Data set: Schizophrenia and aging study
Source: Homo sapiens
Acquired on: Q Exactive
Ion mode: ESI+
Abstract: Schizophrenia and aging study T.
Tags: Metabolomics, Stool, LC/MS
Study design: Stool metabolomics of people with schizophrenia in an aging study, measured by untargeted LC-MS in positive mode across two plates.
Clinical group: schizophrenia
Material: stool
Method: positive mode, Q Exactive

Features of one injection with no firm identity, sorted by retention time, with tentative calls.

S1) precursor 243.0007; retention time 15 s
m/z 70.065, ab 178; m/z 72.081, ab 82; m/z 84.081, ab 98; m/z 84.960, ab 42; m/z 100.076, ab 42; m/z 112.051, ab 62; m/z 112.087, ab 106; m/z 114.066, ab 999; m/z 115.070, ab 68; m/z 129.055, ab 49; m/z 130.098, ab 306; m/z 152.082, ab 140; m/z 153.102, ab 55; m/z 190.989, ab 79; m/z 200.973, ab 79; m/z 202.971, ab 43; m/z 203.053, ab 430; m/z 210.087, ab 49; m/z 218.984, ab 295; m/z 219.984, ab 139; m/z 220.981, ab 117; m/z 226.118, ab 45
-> Reads as inorganic or metal-containing ion. A better scan would help confirm this. Estimated probability 0.78.

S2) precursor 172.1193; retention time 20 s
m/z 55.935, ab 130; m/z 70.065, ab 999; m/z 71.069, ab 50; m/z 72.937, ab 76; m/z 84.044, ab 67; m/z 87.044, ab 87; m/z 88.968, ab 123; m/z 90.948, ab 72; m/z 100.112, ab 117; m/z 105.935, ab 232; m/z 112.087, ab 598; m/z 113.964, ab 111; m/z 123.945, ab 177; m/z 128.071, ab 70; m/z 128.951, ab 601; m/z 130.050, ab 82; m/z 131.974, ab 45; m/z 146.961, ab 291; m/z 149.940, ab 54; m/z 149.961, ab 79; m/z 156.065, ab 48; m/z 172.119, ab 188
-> Ion C6H14N5O+, likely [M+H]+ of C6H13N5O; structure open.

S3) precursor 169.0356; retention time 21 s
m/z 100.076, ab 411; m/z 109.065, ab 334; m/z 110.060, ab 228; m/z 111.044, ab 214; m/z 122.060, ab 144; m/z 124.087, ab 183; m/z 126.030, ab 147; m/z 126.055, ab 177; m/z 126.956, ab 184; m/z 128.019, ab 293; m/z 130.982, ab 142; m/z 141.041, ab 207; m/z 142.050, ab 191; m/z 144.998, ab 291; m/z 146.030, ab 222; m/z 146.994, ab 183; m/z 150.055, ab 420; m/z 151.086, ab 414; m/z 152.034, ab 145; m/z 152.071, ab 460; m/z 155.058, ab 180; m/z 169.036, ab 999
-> Ion formula probably C5H5N4O3+. The call may need more than this one scan. Much of the strong signal is not assigned to this ion.

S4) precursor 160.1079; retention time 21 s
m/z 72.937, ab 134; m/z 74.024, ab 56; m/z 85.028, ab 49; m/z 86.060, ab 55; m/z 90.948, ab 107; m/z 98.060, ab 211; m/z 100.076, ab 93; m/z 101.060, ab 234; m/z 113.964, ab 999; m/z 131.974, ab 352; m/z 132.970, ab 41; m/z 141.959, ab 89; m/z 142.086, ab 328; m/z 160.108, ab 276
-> Ion formula probably C6H14N3O2+. This ion alone may not settle the call. Much of the strong signal is not assigned to this ion.

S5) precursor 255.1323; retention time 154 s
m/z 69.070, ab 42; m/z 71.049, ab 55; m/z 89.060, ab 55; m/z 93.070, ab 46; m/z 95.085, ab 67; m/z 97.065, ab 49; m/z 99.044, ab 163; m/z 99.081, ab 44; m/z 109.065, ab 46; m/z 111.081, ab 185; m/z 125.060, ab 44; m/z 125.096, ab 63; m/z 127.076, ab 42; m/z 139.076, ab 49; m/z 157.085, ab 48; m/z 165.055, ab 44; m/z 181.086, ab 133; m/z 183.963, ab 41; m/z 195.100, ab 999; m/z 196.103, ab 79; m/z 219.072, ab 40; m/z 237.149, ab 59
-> Low-mass fragments fit 125.096 C8H13O+, 111.081 C7H11O+, 99.044 C5H7O2+, 95.085 C7H11+, 89.060 C4H9O2+, 71.049 C4H7O+. No formula scored well. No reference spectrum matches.

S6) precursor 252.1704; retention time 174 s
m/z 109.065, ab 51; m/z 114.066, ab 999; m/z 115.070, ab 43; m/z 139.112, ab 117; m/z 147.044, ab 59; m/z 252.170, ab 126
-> Low-mass fragments fit 139.112 C9H15O+, 114.066 C4H8N3O+, 109.065 C7H9O+. Candidate ion formulas, none certain: C13H22N3O2+ 0.44. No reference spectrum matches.

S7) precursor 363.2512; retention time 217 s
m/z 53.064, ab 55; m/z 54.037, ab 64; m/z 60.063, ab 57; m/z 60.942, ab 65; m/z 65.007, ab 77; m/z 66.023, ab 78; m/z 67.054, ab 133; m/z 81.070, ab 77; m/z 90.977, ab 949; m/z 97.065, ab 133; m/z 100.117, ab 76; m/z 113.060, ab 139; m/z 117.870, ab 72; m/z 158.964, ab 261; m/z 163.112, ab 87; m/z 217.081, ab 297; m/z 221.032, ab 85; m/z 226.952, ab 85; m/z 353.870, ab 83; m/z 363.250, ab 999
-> Low-mass fragments fit 163.112 C11H15O+, 113.060 C6H9O2+, 97.065 C6H9O+, 81.070 C6H9+, 67.054 C5H7+. No formula scored well. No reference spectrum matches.

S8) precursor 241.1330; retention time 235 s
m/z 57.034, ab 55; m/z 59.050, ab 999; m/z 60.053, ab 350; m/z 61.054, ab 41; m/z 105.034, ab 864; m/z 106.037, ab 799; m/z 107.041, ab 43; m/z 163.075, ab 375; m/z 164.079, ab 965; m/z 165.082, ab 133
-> Low-mass fragments fit 59.050 C3H7O+, 57.034 C3H5O+. No formula scored well. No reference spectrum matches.

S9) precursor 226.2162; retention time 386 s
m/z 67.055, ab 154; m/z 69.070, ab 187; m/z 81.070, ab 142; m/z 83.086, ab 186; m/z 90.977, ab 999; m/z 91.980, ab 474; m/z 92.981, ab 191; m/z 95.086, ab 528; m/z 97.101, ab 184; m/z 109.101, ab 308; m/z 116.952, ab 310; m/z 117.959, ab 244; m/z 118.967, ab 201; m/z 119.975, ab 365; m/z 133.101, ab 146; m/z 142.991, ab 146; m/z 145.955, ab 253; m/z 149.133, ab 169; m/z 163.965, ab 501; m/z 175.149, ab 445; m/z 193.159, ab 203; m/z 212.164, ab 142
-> Ion formula probably C14H28NO+. The call may need more than this one scan. Much of the strong signal is not assigned to this ion.

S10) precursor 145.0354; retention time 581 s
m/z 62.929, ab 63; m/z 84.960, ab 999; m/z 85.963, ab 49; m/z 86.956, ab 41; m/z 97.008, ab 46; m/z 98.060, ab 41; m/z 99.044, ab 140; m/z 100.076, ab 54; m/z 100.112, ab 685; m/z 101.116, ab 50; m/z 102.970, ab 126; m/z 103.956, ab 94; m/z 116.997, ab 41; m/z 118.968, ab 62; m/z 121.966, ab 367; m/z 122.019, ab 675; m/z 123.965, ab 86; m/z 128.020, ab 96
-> Low-mass fragments fit 99.044 C5H7O2+. No formula scored well. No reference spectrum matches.
